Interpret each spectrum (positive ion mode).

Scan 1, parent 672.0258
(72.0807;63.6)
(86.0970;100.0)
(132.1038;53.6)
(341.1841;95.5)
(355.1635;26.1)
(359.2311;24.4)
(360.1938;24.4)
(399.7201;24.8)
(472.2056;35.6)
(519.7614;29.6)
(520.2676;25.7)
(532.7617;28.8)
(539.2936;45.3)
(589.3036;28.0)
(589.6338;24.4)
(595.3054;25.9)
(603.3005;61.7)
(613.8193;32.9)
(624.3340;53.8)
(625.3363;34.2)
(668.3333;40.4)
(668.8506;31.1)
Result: By mass alone: 86.0970 C5H12N+, 72.0807 C4H10N+. Retention time: 294 s.

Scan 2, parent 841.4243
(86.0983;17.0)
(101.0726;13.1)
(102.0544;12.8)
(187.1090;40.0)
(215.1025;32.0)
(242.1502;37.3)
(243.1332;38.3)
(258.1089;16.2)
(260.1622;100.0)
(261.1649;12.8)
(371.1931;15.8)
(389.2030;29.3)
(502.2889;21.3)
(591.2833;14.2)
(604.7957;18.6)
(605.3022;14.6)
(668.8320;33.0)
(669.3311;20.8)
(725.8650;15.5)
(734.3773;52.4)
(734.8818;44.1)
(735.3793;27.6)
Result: By mass alone: 102.0544 C4H8NO2+. Retention time: 296 s.

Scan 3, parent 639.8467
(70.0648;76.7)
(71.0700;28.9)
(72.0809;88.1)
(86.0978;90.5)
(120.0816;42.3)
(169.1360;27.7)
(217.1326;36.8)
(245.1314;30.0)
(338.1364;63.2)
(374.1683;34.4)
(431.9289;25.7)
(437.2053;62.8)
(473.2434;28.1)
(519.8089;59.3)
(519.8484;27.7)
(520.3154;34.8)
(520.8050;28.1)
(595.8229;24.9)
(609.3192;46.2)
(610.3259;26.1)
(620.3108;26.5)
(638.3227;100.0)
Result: By mass alone: 120.0816 C8H10N+, 86.0978 C5H12N+, 72.0809 C4H10N+, 70.0648 C4H8N+. Retention time: 297 s.

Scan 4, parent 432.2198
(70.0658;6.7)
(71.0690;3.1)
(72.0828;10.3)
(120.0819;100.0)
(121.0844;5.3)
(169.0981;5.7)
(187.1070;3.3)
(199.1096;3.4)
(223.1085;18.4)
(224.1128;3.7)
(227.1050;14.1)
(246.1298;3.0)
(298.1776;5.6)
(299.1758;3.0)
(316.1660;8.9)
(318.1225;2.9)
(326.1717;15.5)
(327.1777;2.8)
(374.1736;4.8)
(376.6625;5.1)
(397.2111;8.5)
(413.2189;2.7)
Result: By mass alone: 120.0819 C8H10N+, 70.0658 C4H8N+. Retention time: 297 s.

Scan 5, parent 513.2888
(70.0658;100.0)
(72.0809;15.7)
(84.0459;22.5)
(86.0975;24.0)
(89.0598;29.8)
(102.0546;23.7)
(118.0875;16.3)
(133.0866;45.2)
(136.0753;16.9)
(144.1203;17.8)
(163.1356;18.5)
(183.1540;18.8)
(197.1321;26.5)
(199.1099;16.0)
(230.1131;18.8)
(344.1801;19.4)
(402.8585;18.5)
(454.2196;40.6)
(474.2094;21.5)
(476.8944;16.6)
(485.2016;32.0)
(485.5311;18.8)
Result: By mass alone: 118.0875 C5H12NO2+, 102.0546 C4H8NO2+, 89.0598 C4H9O2+, 86.0975 C5H12N+, 84.0459 C4H6NO+, 72.0809 C4H10N+, 70.0658 C4H8N+. Retention time: 297 s.

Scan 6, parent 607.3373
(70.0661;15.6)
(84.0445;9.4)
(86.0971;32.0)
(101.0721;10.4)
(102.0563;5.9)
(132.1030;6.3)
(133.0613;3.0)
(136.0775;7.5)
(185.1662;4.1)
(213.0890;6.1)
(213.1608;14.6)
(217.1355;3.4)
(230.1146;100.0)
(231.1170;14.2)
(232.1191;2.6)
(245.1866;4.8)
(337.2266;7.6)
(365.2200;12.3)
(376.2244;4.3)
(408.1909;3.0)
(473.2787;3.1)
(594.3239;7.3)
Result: By mass alone: 132.1030 C6H14NO2+, 102.0563 C4H8NO2+, 101.0721 C4H9N2O+, 86.0971 C5H12N+, 84.0445 C4H6NO+, 70.0661 C4H8N+. Retention time: 299 s.

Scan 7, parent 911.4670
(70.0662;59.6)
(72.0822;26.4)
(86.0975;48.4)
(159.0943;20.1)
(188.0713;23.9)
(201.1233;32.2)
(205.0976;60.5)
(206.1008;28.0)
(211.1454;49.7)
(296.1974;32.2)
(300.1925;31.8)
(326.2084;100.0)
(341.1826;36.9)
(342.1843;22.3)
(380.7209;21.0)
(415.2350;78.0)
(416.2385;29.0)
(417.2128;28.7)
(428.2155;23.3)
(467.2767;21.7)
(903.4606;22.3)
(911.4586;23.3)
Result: By mass alone: 86.0975 C5H12N+, 72.0822 C4H10N+, 70.0662 C4H8N+. Retention time: 302 s.

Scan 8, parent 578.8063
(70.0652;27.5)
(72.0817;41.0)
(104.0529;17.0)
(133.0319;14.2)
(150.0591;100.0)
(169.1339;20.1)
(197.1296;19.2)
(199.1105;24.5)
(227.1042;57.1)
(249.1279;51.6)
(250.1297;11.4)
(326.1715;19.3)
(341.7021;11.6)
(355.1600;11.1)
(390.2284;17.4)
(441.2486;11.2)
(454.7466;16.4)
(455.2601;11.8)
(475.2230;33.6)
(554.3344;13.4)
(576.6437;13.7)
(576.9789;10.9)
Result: By mass alone: 72.0817 C4H10N+, 70.0652 C4H8N+. Retention time: 303 s.

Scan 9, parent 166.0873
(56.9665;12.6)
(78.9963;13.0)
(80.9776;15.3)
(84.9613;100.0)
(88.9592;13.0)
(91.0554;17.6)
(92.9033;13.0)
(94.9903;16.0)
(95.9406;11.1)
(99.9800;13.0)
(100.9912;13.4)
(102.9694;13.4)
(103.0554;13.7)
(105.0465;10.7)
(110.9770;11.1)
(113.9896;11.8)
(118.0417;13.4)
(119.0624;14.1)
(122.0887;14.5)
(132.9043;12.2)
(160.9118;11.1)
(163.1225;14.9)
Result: Mass differences fit C2H5NO2 to 91.0554. By mass alone: 103.0554 C8H7+, 91.0554 C7H7+. Retention time: 304 s.

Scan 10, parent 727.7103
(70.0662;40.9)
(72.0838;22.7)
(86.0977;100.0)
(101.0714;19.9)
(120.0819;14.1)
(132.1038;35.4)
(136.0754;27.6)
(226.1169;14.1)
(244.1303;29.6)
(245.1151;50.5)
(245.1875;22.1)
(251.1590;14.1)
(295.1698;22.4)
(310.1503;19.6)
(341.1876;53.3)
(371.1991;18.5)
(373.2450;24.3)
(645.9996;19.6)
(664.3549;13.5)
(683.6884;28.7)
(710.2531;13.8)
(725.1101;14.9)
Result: By mass alone: 120.0819 C8H10N+, 101.0714 C4H9N2O+, 86.0977 C5H12N+, 70.0662 C4H8N+. Retention time: 306 s.

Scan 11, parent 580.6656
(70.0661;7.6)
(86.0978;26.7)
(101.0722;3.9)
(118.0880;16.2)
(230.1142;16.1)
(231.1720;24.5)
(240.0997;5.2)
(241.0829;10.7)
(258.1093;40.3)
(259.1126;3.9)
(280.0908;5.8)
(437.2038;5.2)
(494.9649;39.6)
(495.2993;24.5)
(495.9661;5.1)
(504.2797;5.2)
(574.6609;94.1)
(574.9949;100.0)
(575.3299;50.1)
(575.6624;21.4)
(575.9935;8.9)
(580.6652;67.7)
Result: By mass alone: 86.0978 C5H12N+, 70.0661 C4H8N+. Retention time: 310 s.

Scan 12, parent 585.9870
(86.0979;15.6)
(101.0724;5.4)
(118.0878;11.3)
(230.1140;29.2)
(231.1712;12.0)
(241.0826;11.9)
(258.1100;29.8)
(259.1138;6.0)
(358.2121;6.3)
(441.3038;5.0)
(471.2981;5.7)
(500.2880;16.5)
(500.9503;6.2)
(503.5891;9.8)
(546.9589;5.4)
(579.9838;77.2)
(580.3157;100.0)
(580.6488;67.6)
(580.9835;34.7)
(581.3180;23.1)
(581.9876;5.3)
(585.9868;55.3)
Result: By mass alone: 118.0878 C5H12NO2+, 101.0724 C4H9N2O+, 86.0979 C5H12N+. Retention time: 311 s.

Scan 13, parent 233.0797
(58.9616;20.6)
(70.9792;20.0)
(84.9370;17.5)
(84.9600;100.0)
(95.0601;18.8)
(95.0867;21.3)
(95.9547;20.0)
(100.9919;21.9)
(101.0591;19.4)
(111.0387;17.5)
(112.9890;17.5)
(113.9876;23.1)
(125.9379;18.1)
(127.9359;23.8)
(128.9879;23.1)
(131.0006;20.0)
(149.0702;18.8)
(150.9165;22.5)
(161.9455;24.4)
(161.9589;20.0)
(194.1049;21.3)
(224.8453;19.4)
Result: By mass alone: 95.0867 C7H11+. Retention time: 311 s.

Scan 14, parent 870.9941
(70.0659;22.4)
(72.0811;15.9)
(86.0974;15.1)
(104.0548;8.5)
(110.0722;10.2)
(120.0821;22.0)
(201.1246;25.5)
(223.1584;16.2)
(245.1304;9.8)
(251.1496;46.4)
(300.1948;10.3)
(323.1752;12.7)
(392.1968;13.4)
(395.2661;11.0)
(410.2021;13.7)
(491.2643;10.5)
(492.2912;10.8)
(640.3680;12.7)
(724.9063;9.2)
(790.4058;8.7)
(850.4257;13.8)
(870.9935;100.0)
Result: By mass alone: 120.0821 C8H10N+, 86.0974 C5H12N+, 72.0811 C4H10N+, 70.0659 C4H8N+. Retention time: 311 s.

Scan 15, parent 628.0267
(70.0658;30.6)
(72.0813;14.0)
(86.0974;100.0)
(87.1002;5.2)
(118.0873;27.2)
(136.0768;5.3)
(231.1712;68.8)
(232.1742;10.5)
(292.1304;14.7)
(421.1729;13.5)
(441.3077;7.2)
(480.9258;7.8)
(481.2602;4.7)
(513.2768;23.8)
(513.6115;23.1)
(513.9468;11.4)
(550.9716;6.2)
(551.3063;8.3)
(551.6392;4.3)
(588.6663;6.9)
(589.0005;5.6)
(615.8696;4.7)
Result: By mass alone: 136.0768 C8H10NO+, 118.0873 C5H12NO2+, 86.0974 C5H12N+, 72.0813 C4H10N+, 70.0658 C4H8N+. Retention time: 312 s.

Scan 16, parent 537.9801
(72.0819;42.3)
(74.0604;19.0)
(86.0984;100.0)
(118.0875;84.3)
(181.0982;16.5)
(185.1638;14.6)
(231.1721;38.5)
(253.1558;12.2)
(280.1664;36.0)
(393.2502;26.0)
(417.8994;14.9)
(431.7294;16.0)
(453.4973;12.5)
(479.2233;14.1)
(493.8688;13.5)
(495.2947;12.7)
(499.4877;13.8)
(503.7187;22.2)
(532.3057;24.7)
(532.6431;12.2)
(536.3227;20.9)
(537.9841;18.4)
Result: By mass alone: 118.0875 C5H12NO2+, 74.0604 C3H8NO+, 72.0819 C4H10N+. Retention time: 314 s.

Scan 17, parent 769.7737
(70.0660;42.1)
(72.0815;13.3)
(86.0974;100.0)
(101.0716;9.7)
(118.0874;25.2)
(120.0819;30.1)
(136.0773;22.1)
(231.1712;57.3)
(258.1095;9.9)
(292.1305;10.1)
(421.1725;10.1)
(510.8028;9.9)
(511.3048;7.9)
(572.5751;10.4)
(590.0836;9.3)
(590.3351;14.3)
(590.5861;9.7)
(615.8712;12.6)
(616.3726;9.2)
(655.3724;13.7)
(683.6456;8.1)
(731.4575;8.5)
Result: By mass alone: 136.0773 C8H10NO+, 120.0819 C8H10N+, 118.0874 C5H12NO2+, 101.0716 C4H9N2O+, 86.0974 C5H12N+, 72.0815 C4H10N+, 70.0660 C4H8N+. Retention time: 315 s.

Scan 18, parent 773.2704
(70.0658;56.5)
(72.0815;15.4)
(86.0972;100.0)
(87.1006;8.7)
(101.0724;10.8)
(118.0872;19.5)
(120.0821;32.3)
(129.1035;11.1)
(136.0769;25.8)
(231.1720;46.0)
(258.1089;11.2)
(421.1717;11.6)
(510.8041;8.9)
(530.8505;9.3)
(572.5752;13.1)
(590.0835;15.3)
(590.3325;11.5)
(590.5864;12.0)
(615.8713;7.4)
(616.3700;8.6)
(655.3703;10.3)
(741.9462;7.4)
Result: By mass alone: 136.0769 C8H10NO+, 129.1035 C6H13N2O+, 120.0821 C8H10N+, 118.0872 C5H12NO2+, 101.0724 C4H9N2O+, 86.0972 C5H12N+, 72.0815 C4H10N+, 70.0658 C4H8N+. Retention time: 315 s.

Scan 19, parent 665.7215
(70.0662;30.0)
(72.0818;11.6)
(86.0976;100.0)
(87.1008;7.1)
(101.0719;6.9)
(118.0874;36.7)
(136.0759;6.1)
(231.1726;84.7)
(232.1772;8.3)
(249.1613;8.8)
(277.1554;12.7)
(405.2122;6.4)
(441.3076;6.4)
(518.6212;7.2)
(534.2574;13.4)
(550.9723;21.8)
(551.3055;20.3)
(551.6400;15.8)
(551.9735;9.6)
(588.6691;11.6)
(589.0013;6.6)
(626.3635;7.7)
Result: By mass alone: 118.0874 C5H12NO2+, 101.0719 C4H9N2O+, 86.0976 C5H12N+, 72.0818 C4H10N+, 70.0662 C4H8N+. Retention time: 317 s.

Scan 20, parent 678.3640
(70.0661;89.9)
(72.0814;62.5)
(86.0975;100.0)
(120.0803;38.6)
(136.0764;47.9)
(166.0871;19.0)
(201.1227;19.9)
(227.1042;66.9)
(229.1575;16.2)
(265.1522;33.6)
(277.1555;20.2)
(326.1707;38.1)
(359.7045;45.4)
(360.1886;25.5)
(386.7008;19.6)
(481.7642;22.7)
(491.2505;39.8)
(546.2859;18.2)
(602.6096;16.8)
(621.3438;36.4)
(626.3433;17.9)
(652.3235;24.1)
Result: By mass alone: 86.0975 C5H12N+, 72.0814 C4H10N+, 70.0661 C4H8N+. Retention time: 318 s.

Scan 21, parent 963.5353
(70.0658;31.6) C4H8N+
(86.0972;63.9) C5H12N+
(169.1338;15.7) C9H17N2O+
(197.1289;13.8) C10H17N2O2+
(231.1711;100.0) C11H23N2O3+
(258.1086;14.1) C10H16N3O5+
(310.2125;20.7) C16H28N3O3+
(367.2339;11.7)
(441.3076;48.8)
(517.8105;14.1)
(547.8397;25.7)
(548.3387;17.3)
(576.3474;16.0)
(615.8700;12.4)
(616.3719;11.7)
(632.8900;13.2)
(730.9506;25.5)
(731.4544;27.1)
(797.0826;13.4)
(797.4177;28.1)
(797.7523;24.0)
(862.7874;14.9)
Result: Tentative composition C53H71N8O9+. (p = 0.57). Retention time: 319 s.

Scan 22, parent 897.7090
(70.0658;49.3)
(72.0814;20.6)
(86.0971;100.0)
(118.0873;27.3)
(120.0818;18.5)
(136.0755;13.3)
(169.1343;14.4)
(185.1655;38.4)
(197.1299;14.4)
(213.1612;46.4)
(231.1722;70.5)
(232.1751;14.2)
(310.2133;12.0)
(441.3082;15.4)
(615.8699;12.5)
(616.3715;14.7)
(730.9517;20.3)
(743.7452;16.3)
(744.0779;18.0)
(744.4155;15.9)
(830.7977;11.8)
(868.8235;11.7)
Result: By mass alone: 120.0818 C8H10N+, 118.0873 C5H12NO2+, 86.0971 C5H12N+, 72.0814 C4H10N+, 70.0658 C4H8N+. Retention time: 322 s.

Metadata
Source: Fusarium domesticum
Instrument: impact
This injection: strain: 554A; treatment: monoculture (no partner); medium: cheese curd agar
Dataset: Fungi IKproject pooledbiologicalreplicates MS2
Tags: fungi
